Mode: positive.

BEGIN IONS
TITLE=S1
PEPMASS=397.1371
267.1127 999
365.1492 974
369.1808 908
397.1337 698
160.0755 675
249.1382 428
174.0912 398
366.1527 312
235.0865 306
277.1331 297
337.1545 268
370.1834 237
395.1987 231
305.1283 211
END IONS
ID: Formula: undetermined. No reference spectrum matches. RT 957 s.

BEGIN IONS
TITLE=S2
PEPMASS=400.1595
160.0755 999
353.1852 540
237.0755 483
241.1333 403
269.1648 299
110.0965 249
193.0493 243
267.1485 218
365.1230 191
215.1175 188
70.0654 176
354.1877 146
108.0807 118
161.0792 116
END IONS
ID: Mass differences fit H2O + NH3 to 365.1230. Fragments with one fitting formula: 110.0965 C7H12N+, 108.0807 C7H10N+, 70.0654 C4H8N+. Formula: undetermined. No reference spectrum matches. RT 966 s.

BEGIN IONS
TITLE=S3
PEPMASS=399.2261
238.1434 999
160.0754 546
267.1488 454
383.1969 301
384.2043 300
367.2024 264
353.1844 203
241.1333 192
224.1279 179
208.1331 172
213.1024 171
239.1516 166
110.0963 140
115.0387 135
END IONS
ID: Mass differences fit C2H6O to 353.1844. Fragments with one fitting formula: 115.0387 C5H7O3+, 110.0963 C7H12N+. Formula candidates: C23H31N2O4+ 0.13. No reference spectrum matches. RT 972 s.

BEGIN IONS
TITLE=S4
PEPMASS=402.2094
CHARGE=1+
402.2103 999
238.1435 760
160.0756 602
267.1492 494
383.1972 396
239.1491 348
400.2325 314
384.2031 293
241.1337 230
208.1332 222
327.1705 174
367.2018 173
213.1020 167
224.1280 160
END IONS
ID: C22H29N2O5+; most likely C22H28N2O5 as [M+H]+. No structure assigned. What was isolated is the M+1 isotope of that ion. RT 969 s.

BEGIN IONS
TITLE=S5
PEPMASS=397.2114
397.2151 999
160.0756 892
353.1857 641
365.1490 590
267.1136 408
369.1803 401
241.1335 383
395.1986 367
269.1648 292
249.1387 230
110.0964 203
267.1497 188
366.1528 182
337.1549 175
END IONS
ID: Ion formula probably C23H29N2O4+. Possibly formed in the source. RT 964 s.
Annotated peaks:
110.0964 C7H12N+
160.0756 C10H10NO+
241.1335 C15H17N2O+ (C8H12O3 lost)
249.1387 C17H17N2+ (C6H12O4 lost)
267.1136 C16H15N2O2+ (C7H14O2 lost)
267.1497 C17H19N2O+ (C6H10O3 lost)
269.1648 C17H21N2O+ (C6H8O3 lost)
337.1549 C20H21N2O3+ (C3H8O lost)
353.1857 C21H25N2O3+ (C2H4O lost)
369.1803 C21H25N2O4+ (C2H4 lost)
397.2151 C23H29N2O4+ (precursor)

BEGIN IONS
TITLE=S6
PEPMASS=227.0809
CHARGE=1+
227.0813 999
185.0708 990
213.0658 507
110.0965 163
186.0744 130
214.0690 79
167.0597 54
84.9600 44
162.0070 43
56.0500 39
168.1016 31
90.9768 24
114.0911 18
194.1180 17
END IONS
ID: Ion formula probably C13H11N2O2+. The call may need more than this one scan. RT 975 s.
Annotated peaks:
167.0597 C11H7N2+ (C2H4O2 lost)
185.0708 C11H9N2O+ (C2H2O lost)
213.0658 C12H9N2O2+ (CH2 lost)
227.0813 C13H11N2O2+ (precursor)
Chance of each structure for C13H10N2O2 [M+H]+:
methyl 9H-pyrido[3,4-b]indole-3-carboxylate, COC(=O)c1cc2c(cn1)[nH]c1ccccc12: 0.38
COC(=O)c1nccc2c1[nH]c1ccccc12: 0.08
not listed: 0.54

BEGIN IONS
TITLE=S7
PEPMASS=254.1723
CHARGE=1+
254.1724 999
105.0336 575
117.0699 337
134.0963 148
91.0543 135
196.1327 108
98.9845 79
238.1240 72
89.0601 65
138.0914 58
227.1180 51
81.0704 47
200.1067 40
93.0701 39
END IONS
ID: Fragments with one fitting formula: 89.0601 C4H9O2+. Formula: undetermined. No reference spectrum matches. RT 956 s.

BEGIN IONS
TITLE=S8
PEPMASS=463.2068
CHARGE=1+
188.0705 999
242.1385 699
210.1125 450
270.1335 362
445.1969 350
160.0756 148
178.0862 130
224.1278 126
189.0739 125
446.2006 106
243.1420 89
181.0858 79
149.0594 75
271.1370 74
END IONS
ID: Mass differences fit H2O to 445.1969. Formula: undetermined. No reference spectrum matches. RT 961 s.

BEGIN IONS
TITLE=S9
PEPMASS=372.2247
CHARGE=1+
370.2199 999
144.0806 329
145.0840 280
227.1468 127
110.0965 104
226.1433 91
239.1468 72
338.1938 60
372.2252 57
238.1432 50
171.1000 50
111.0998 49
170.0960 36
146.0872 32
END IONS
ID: Fragments with one fitting formula: 144.0806 C10H10N+, 110.0965 C7H12N+. Formula: undetermined. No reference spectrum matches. RT 973 s.

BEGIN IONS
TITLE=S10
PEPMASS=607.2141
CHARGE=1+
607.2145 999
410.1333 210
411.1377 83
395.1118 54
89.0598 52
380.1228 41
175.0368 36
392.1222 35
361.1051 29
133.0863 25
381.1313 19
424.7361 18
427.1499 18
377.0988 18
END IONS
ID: Ion formula probably C31H36NaO11+. RT 965 s.
Annotated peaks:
89.0598 C4H9O2+
133.0863 C6H13O3+
175.0368 C8H8NaO3+
377.0988 C20H18NaO6+
380.1228 C20H21NaO6+•
392.1222 C21H21NaO6+•
410.1333 C21H23NaO7+•
427.1499 C25H24NaO5+ (C6H12O6 lost)
607.2145 C31H36NaO11+ (precursor)
Chance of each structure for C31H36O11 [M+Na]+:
buddlenol B, COc1cc(C(O)C(CO)Oc2c(OC)cc(C3Oc4c(OC)cc(C=CCO)cc4C3CO)cc2OC)ccc1O: 0.17
Hedyotol C, COc1cc(C(O)C(CO)Oc2c(OC)cc(C3OCC4C(c5ccc(O)c(OC)c5)OCC34)cc2OC)ccc1O: 0.11
COc1cc(C(O)C(OC)Oc2c(OC)cc(C3OCC4C(c5ccc(O)c(OC)c5)OCC34)cc2OC)ccc1O: 0.05
Ficusesquilignan A, COc1cc(C(O)C(CO)Oc2ccc(C3OCC4C(c5cc(OC)c(O)c(OC)c5)OCC34)cc2OC)ccc1O: 0.05
COc1cc(C(O)C(CO)Oc2c(OC)cc(C3OC(c4ccc(O)c(OC)c4)C4COCC34)cc2OC)ccc1O: 0.04
not listed: 0.58

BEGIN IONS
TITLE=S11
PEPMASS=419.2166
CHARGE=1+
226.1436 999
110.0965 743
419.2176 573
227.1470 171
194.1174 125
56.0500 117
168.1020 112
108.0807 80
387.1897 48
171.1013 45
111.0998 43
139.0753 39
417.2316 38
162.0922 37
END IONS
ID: Ion formula probably C22H31N2O6+. Another ion of the same compound would help confirm this. RT 968 s.
Annotated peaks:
56.0500 C3H6N+
108.0807 C7H10N+
110.0965 C7H12N+
168.1020 C9H14NO2+
171.1013 C9H15O3+
194.1174 C11H16NO2+
226.1436 C12H20NO3+ (C10H11NO3 lost)
387.1897 C21H27N2O5+ (CH4O lost)
419.2176 C22H31N2O6+ (precursor)

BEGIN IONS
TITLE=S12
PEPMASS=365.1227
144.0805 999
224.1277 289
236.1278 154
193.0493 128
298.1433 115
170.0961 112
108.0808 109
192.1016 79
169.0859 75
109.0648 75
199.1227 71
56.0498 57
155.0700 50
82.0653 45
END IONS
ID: Fragments with one fitting formula: 170.0961 C12H12N+, 144.0805 C10H10N+, 108.0808 C7H10N+, 56.0498 C3H6N+. Formula: undetermined. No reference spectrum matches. RT 965 s.

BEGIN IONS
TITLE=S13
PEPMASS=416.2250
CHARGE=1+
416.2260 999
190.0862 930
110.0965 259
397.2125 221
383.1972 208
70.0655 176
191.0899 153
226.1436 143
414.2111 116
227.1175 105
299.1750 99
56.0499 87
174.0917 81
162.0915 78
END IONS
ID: [M+H]+ of C23H30N2O5; probably 7-Hydroxymitragynine, CCC1CN2CCC3(O)C(=Nc4cccc(OC)c43)C2CC1C(=COC)C(=O)OC or a near isomer. What was isolated is the M+1 isotope of that ion. RT 975 s.

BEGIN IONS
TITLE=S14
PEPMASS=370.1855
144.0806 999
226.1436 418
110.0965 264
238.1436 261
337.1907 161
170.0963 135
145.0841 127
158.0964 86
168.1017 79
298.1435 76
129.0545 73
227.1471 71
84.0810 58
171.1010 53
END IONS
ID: Ion formula probably C21H25N2O4+. What was isolated is the M+1 isotope of that ion. RT 968 s.

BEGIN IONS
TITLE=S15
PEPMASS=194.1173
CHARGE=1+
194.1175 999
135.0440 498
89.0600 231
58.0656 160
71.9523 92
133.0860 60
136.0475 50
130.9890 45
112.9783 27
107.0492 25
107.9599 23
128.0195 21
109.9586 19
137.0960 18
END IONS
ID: Ion formula probably C11H16NO2+. The call may need more than this one scan. RT 961 s.
Annotated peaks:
58.0656 C3H8N+ (C8H8O2 lost)
107.0492 C7H7O+ (C4H9NO lost)
135.0440 C8H7O2+ (C3H9N lost)
194.1175 C11H16NO2+ (precursor)
Chance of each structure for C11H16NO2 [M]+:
(4-carboxyphenyl)methyl-trimethylazanium, C[N+](C)(C)Cc1ccc(C(=O)O)cc1: 0.11
not listed: 0.89

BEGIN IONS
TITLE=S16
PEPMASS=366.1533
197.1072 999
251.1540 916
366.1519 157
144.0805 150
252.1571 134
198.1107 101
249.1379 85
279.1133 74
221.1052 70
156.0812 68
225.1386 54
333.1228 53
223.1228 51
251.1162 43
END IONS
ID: C21H21N2O4+; most likely C21H20N2O4 as [M+H]+. No structure assigned. What was isolated is the M+1 isotope of that ion. RT 973 s.

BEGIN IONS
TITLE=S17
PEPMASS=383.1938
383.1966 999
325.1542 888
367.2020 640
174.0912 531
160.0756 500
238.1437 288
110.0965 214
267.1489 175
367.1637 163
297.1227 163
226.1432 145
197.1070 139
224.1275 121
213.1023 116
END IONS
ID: Ion formula probably C22H27N2O4+. RT 971 s.
Annotated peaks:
110.0965 C7H12N+
160.0756 C10H10NO+
174.0912 C11H12NO+
197.1070 C13H13N2+ (C9H14O4 lost)
213.1023 C13H13N2O+ (C9H14O3 lost)
224.1275 C12H18NO3+ (C10H9NO lost)
226.1432 C12H20NO3+ (C10H7NO lost)
238.1437 C13H20NO3+ (C9H7NO lost)
267.1489 C17H19N2O+ (C5H8O3 lost)
297.1227 C17H17N2O3+ (C5H10O lost)
325.1542 C19H21N2O3+ (C3H6O lost)
367.1637 C21H23N2O4+ (CH4 lost)
383.1966 C22H27N2O4+ (precursor)

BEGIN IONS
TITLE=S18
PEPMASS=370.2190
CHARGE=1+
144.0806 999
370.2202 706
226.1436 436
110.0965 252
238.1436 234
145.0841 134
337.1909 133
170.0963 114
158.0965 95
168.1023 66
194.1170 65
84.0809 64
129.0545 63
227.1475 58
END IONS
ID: [M+H]+ of C22H28N2O3; best candidate, uncertain: Hirsutine, CCC1CN2CCc3c([nH]c4ccccc34)C2CC1C(=COC)C(=O)OC. What was isolated is the M+1 isotope of that ion. RT 971 s.

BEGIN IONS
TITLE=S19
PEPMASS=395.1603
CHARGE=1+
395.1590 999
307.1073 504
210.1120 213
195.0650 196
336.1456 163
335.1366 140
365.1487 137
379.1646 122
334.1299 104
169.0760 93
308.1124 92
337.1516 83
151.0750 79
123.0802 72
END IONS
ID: C22H23N2O5+; most likely C22H22N2O5 as [M+H]+. No structure assigned. RT 972 s.
Annotated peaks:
123.0802 C8H11O+
151.0750 C9H11O2+
169.0760 C11H9N2+
195.0650 C10H11O4+
210.1120 C11H16NO3+ (C11H7NO2 lost)
307.1073 C18H15N2O3+ (C4H8O2 lost)
334.1299 C20H18N2O3+•
336.1456 C20H20N2O3+•
365.1487 C21H21N2O4+ (CH2O lost)
395.1590 C22H23N2O5+ (precursor)

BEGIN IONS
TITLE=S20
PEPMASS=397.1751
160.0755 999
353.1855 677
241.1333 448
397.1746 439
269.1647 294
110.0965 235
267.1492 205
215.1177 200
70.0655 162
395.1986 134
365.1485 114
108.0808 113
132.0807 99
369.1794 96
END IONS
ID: Ion formula probably C22H25N2O5+. RT 966 s.
Annotated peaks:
70.0655 C4H8N+
108.0808 C7H10N+
110.0965 C7H12N+
132.0807 C9H10N+
160.0755 C10H10NO+
215.1177 C13H15N2O+ (C9H10O4 lost)
241.1333 C15H17N2O+ (C7H8O4 lost)
267.1492 C17H19N2O+ (C5H6O4 lost)
269.1647 C17H21N2O+ (C5H4O4 lost)
353.1855 C21H25N2O3+ (CO2 lost)
365.1485 C21H21N2O4+ (CH4O lost)
369.1794 C21H25N2O4+ (CO lost)
397.1746 C22H25N2O5+ (precursor)

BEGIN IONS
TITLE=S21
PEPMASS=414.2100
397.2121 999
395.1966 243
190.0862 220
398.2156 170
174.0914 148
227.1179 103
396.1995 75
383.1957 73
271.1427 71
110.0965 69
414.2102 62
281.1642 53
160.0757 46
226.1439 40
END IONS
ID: Ion formula probably C23H29N2O5+. What was isolated is the M+1 isotope of that ion. RT 963 s.

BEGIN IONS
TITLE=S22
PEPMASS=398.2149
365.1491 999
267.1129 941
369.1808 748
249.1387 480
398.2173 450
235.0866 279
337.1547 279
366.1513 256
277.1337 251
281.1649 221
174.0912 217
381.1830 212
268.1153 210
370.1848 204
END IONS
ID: Formula: undetermined. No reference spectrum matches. RT 961 s.

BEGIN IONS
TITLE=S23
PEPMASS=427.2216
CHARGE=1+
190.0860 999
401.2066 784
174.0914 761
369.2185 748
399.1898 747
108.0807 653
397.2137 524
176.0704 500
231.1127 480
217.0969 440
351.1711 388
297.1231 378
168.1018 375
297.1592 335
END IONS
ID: Mass differences fit C2H4 to 399.1898. Fragments with one fitting formula: 108.0807 C7H10N+. Formula candidates: C24H31N2O5+ 0.13. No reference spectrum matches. RT 974 s.

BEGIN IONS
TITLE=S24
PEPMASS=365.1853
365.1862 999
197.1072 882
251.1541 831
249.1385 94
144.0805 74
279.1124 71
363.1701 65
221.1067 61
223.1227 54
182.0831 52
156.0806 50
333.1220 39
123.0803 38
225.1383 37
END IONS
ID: C22H25N2O3+; most likely C22H24N2O3 as [M+H]+. No structure assigned. RT 974 s.
Annotated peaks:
123.0803 C8H11O+
144.0805 C10H10N+
156.0806 C11H10N+
197.1072 C13H13N2+ (C9H12O3 lost)
221.1067 C15H13N2+ (C7H12O3 lost)
223.1227 C15H15N2+ (C7H10O3 lost)
225.1383 C15H17N2+ (C7H8O3 lost)
249.1385 C17H17N2+ (C5H8O3 lost)
251.1541 C17H19N2+ (C5H6O3 lost)
279.1124 C17H15N2O2+ (C5H10O lost)
365.1862 C22H25N2O3+ (precursor)

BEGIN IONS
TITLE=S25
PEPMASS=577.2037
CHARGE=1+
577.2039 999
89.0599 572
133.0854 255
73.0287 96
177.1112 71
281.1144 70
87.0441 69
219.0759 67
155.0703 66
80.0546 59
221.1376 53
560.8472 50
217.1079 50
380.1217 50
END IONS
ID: Fragments with one fitting formula: 89.0599 C4H9O2+, 87.0441 C4H7O2+, 73.0287 C3H5O2+. Formula: undetermined. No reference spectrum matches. RT 956 s.

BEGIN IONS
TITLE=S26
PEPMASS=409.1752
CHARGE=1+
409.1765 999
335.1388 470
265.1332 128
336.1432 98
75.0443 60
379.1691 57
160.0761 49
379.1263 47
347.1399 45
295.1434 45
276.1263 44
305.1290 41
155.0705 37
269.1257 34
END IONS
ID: Ion formula probably C23H25N2O5+. RT 957 s.
Annotated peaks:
75.0443 C3H7O2+
155.0705 C8H11O3+
160.0761 C10H10NO+
265.1332 C17H17N2O+ (C6H8O4 lost)
295.1434 C18H19N2O2+ (C5H6O3 lost)
305.1290 C19H17N2O2+ (C4H8O3 lost)
335.1388 C20H19N2O3+ (C3H6O2 lost)
347.1399 C21H19N2O3+ (C2H6O2 lost)
409.1765 C23H25N2O5+ (precursor)
Chance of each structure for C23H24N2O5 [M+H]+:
CCOC(=O)C1(O)CC2=C3c4c(c5ccccc5n4C1=O)CCN3C(=O)C(CC)C2: 0.14
not listed: 0.86

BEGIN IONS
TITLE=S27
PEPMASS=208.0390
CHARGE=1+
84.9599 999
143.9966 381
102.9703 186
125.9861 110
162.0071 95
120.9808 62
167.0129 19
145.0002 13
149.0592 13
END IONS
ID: Probably not a sample metabolite as such: calcium adduct ion, CaC7H10N3O2+. RT 960 s.

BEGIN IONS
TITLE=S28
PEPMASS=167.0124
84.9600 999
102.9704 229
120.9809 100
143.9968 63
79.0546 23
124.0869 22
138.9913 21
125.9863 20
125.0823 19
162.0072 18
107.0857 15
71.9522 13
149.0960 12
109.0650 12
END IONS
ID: Likely inorganic or metal-containing ion. RT 977 s.

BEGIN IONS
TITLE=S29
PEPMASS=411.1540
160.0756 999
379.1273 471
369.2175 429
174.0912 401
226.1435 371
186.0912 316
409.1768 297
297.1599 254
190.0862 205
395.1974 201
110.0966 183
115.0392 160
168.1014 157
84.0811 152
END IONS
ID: Mass differences fit CH4O to 379.1273. Fragments with one fitting formula: 115.0392 C5H7O3+, 110.0966 C7H12N+, 84.0811 C5H10N+. Formula: undetermined. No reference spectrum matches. RT 977 s.

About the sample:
Organism: Mitragyna speciosa
Mass spectrometer: Q Exactive Plus
This injection: method: positive mode, Q Exactive Plus; material: leaf; strain: red vein
Title: Mitragyna speciosa alkaloid fraction from MeOH crude extract
Keywords: Natural Product
